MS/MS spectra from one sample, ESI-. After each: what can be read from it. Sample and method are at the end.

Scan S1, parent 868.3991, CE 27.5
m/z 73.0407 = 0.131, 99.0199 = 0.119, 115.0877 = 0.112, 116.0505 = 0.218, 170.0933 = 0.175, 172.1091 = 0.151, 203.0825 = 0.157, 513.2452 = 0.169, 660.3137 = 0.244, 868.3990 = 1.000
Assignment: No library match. No formula scored well. Small ions: 172.1091 C7H14N3O2-, 116.0505 C8H6N-, 115.0877 C5H11N2O-, 99.0199 C3H3N2O2-, 73.0407 C2H5N2O-.

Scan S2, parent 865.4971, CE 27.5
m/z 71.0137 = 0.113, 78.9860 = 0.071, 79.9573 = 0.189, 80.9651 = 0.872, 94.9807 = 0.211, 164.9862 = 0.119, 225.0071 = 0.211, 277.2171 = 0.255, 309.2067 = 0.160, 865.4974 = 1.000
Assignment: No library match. No formula scored well. Small ions: 71.0137 C3H3O2-.

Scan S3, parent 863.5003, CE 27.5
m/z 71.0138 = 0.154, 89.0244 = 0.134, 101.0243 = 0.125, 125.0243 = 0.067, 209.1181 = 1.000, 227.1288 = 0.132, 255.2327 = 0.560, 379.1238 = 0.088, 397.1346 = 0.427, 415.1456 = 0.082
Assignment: Best ion formula, uncertain: C43H75O17-. Confidence 0.62.
Fragment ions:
71.0138 C3H3O2-
89.0244 C3H5O3-
101.0243 C4H5O3-
125.0243 C6H5O3-
209.1181 C12H17O3-
227.1288 C12H19O4-
255.2327 C16H31O2-
415.1456 C15H27O13-

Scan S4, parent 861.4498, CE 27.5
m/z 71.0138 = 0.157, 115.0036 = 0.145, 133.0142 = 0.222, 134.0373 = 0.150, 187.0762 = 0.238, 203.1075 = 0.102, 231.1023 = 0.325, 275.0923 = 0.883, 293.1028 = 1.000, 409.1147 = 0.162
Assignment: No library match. No formula scored well. Small ions: 115.0036 C4H3O4-, 71.0138 C3H3O2-.

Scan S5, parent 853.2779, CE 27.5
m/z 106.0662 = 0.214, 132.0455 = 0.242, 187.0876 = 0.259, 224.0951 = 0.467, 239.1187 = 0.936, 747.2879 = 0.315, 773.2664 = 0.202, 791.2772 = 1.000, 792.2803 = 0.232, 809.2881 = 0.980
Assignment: Best ion formula, uncertain: C38H41N14O6S2-. Confidence 0.68.
Fragment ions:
106.0662 C7H8N-
132.0455 C8H6NO-
187.0876 C11H11N2O-
809.2881 C37H41N14O4S2- loss of CO2
Structure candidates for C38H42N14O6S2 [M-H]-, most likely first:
CC(N)CNc1nc(Nc2ccccc2)nc(Nc2ccc(C=Cc3ccc(Nc4nc(NCC(C)N)nc(Nc5ccccc5)n4)cc3S(=O)(=O)O)c(S(=O)(=O)O)c2)n1 (10%)
NCCCNc1nc(Nc2ccccc2)nc(Nc2ccc(C=Cc3ccc(Nc4nc(NCCCN)nc(Nc5ccccc5)n4)cc3S(=O)(=O)O)c(S(=O)(=O)O)c2)n1 (9%)
other (81%)

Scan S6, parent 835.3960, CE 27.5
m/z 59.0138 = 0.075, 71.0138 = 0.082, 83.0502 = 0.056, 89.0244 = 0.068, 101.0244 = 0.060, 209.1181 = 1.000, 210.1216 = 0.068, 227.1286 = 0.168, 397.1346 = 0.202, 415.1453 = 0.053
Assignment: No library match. No formula scored well. Small ions: 101.0244 C4H5O3-, 89.0244 C3H5O3-, 83.0502 C5H7O-, 71.0138 C3H3O2-, 59.0138 C2H3O2-.

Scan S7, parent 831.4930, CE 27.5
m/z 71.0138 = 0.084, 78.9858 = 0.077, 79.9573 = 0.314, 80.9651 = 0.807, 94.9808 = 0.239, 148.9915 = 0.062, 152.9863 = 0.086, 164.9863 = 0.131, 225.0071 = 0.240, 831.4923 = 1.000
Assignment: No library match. No formula scored well. Small ions: 71.0138 C3H3O2-.

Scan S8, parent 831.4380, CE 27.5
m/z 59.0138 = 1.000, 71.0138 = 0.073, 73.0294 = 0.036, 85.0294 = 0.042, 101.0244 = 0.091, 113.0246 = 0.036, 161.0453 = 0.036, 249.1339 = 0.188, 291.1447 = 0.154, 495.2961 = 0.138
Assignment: Best ion formula, uncertain: C41H67O17-. Confidence 0.65.
Fragment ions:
59.0138 C2H3O2-
71.0138 C3H3O2-
85.0294 C4H5O2-
101.0244 C4H5O3-
495.2961 C27H43O8-

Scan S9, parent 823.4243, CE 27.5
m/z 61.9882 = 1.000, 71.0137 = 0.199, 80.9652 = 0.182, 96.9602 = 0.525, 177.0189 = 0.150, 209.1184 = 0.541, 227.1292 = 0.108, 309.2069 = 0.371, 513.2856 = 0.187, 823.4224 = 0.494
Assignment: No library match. No formula scored well. Small ions: 71.0137 C3H3O2-.

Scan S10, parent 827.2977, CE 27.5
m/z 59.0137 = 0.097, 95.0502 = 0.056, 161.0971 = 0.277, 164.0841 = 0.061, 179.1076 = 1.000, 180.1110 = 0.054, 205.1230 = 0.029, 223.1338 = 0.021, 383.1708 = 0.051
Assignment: Best ion formula, uncertain: C38H51O20-. Confidence 0.61.
Fragment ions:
59.0137 C2H3O2-
95.0502 C6H7O-
161.0971 C11H13O-
179.1076 C11H15O2-

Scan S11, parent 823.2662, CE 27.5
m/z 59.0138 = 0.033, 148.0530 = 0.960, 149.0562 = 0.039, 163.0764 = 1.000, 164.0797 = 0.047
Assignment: Best ion formula, uncertain: C38H47O20-. Confidence 0.52.
Fragment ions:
148.0530 C9H8O2-•
163.0764 C10H11O2-
Structure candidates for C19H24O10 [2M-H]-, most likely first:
C=CCc1ccc(OC2OC(COC(=O)CC(=O)O)C(O)C(O)C2O)c(OC)c1 (30%)
other (70%)

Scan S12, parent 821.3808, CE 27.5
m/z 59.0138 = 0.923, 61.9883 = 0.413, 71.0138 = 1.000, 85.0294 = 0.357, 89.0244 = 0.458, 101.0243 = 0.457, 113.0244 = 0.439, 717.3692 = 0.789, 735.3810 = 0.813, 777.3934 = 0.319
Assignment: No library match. No formula scored well. Neutral losses: CO2 to 777.3934, C3H2O3 to 735.3810. Small ions: 113.0244 C5H5O3-, 101.0243 C4H5O3-, 89.0244 C3H5O3-, 85.0294 C4H5O2-, 71.0138 C3H3O2-, 59.0138 C2H3O2-.

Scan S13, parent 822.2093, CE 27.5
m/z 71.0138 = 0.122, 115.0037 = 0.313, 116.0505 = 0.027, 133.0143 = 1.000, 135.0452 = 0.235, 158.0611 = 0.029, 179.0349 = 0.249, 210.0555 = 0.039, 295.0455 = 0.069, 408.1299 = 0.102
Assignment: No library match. No formula scored well. Small ions: 115.0037 C4H3O4-, 71.0138 C3H3O2-.

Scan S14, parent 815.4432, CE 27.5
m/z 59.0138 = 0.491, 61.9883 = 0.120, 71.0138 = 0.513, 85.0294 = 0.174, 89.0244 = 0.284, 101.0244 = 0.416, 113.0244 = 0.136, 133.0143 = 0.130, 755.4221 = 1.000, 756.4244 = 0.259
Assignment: Best ion formula, uncertain: C41H67O16-. Confidence 0.81.
Fragment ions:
59.0138 C2H3O2-
71.0138 C3H3O2-
85.0294 C4H5O2-
89.0244 C3H5O3-
101.0244 C4H5O3-
113.0244 C5H5O3-
133.0143 C4H5O5-
755.4221 C39H63O14- loss of C2H4O2

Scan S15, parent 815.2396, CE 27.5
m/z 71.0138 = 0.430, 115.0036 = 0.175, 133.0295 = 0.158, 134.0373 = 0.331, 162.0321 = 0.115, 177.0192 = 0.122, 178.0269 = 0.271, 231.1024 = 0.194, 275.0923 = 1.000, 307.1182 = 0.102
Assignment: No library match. No formula scored well. Small ions: 115.0036 C4H3O4-, 71.0138 C3H3O2-.

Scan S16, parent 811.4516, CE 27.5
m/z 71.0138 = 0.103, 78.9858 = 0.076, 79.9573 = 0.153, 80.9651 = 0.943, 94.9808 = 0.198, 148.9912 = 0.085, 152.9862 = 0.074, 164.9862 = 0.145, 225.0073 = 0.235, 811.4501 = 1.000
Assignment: Best ion formula, uncertain: C39H71O15S-. Confidence 0.56.
Fragment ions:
71.0138 C3H3O2-
78.9858 CH3O2S-
80.9651 HO3S-
94.9808 CH3O3S-
148.9912 C4H5O4S-
152.9862 C3H5O5S-
164.9862 C4H5O5S-
225.0073 C6H9O7S-
811.4501 C39H71O15S- (precursor)

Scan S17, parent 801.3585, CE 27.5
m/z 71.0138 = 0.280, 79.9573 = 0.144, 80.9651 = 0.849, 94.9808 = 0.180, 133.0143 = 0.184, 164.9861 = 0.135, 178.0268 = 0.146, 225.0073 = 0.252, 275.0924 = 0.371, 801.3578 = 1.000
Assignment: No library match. No formula scored well. Small ions: 71.0138 C3H3O2-.

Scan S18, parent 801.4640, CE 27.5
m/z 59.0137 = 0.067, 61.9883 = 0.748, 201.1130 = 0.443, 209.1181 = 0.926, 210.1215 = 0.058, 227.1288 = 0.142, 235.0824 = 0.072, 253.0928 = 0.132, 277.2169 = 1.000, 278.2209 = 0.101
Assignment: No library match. No formula scored well. Small ions: 59.0137 C2H3O2-.

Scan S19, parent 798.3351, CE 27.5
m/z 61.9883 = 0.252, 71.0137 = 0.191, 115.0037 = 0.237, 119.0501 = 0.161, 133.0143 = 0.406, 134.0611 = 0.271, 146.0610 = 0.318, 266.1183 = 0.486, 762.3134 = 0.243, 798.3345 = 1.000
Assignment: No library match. No formula scored well. Small ions: 134.0611 C8H8NO-, 119.0501 C8H7O-, 115.0037 C4H3O4-, 71.0137 C3H3O2-.

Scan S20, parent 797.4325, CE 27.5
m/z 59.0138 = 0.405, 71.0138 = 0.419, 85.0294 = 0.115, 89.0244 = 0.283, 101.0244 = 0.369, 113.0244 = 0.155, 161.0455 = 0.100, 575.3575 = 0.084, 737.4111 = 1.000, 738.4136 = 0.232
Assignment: Composition C41H65O15-; not identified further. Confidence 0.99.
Fragment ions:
59.0138 C2H3O2-
71.0138 C3H3O2-
85.0294 C4H5O2-
89.0244 C3H5O3-
101.0244 C4H5O3-
113.0244 C5H5O3-
161.0455 C6H9O5-

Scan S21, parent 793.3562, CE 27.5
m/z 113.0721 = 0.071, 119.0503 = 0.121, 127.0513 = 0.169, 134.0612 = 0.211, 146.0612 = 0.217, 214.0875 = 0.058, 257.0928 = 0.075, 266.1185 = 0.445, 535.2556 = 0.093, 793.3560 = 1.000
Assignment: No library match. No formula scored well. Small ions: 146.0612 C9H8NO-, 127.0513 C5H7N2O2-, 113.0721 C5H9N2O-.

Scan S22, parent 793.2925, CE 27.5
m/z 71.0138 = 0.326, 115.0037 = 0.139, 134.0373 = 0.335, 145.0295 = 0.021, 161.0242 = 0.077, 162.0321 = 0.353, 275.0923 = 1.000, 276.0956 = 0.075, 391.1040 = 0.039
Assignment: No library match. No formula scored well. Small ions: 115.0037 C4H3O4-, 71.0138 C3H3O2-.

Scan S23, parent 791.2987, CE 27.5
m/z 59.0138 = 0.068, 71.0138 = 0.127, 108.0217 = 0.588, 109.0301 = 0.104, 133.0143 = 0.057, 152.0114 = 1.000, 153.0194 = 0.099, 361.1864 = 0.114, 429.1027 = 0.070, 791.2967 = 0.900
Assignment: Best ion formula, uncertain: C35H51O20-. Confidence 0.59.
Fragment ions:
59.0138 C2H3O2-
71.0138 C3H3O2-
108.0217 C6H4O2-•
109.0301 C6H5O2-
133.0143 C4H5O5-
152.0114 C7H4O4-•
153.0194 C7H5O4-
791.2967 C35H51O20- (precursor)

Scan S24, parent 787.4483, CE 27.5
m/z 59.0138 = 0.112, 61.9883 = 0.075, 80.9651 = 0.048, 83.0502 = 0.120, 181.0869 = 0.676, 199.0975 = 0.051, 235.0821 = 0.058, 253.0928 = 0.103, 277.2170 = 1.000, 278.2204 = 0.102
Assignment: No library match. No formula scored well. Small ions: 83.0502 C5H7O-, 59.0138 C2H3O2-.

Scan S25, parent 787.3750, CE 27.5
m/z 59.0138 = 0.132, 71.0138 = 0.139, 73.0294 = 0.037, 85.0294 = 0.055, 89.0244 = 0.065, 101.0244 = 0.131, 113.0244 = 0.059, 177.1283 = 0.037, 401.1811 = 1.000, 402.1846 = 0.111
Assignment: Best ion formula, uncertain: C38H59O17-.

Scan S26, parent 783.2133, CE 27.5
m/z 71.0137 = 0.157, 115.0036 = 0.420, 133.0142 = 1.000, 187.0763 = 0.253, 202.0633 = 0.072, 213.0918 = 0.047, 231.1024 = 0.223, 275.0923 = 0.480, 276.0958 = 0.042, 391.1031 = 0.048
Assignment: Best ion formula, uncertain: C38H39O18-. Confidence 0.57.
Fragment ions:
71.0137 C3H3O2-
115.0036 C4H3O4-
133.0142 C4H5O5-
187.0763 C12H11O2-
213.0918 C14H13O2-
231.1024 C14H15O3-

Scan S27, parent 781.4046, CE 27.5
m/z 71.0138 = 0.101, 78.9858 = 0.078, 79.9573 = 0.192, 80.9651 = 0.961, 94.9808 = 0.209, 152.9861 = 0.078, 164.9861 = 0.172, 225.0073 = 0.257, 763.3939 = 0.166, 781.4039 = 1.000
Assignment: C37H65O15S-; most likely C37H66O15S as [M-H]-. No structure assigned. Confidence 0.77.
Fragment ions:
71.0138 C3H3O2-
78.9858 CH3O2S-
80.9651 HO3S-
94.9808 CH3O3S-
152.9861 C3H5O5S-
164.9861 C4H5O5S-
225.0073 C6H9O7S-
781.4039 C37H65O15S- (precursor)

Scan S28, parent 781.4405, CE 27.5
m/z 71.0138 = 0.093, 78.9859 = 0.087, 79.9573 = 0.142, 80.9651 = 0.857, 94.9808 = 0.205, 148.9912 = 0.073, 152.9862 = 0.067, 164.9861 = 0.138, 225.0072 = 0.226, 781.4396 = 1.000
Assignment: A weak lead: SQDG 29:1;O2, C38H70O14S, [M-H]-. Confidence 0.51.
Fragment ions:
71.0138 C3H3O2-
78.9859 CH3O2S-
80.9651 HO3S-
94.9808 CH3O3S-
148.9912 C4H5O4S-
152.9862 C3H5O5S-
164.9861 C4H5O5S-
225.0072 C6H9O7S-
781.4396 C38H69O14S- (precursor)

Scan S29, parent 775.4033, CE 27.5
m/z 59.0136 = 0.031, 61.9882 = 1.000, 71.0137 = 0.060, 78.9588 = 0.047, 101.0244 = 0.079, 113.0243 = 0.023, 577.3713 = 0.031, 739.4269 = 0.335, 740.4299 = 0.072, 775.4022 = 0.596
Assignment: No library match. No formula scored well. Neutral losses: HCl to 739.4269. Small ions: 101.0244 C4H5O3-, 71.0137 C3H3O2-.

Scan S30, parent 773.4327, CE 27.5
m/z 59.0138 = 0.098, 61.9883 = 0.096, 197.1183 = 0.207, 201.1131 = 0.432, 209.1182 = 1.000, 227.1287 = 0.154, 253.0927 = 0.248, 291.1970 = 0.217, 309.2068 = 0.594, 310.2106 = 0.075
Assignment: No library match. No formula scored well. Small ions: 59.0138 C2H3O2-.

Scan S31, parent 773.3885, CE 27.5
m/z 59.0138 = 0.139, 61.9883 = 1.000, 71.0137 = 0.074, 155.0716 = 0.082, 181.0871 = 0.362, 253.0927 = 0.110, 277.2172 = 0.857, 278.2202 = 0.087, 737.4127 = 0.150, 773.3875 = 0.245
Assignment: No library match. No formula scored well. Neutral losses: HCl to 737.4127. Small ions: 155.0716 C8H11O3-, 71.0137 C3H3O2-, 59.0138 C2H3O2-.

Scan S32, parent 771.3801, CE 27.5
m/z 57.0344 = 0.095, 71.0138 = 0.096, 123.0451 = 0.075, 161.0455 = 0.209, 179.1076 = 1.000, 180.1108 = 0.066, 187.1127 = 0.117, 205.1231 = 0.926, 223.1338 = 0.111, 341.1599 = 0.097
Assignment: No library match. No formula scored well. Small ions: 123.0451 C7H7O2-, 71.0138 C3H3O2-, 57.0344 C3H5O-.

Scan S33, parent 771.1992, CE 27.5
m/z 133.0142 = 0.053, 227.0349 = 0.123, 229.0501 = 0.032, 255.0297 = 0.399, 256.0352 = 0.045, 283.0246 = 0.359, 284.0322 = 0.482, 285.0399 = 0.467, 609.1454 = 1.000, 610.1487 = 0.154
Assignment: Composition C33H39O21-; not identified further.

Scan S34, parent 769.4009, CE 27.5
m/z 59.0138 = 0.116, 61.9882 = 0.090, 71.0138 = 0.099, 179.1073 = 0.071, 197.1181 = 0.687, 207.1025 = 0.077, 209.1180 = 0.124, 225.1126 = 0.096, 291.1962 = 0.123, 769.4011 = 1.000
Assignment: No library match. No formula scored well. Small ions: 71.0138 C3H3O2-, 59.0138 C2H3O2-.

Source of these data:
Study organism: Solanum nigrum
MS platform: Q Exactive
Dataset: Reference metabolome of Solanum nigrum, several tissues, redundant spectra removed
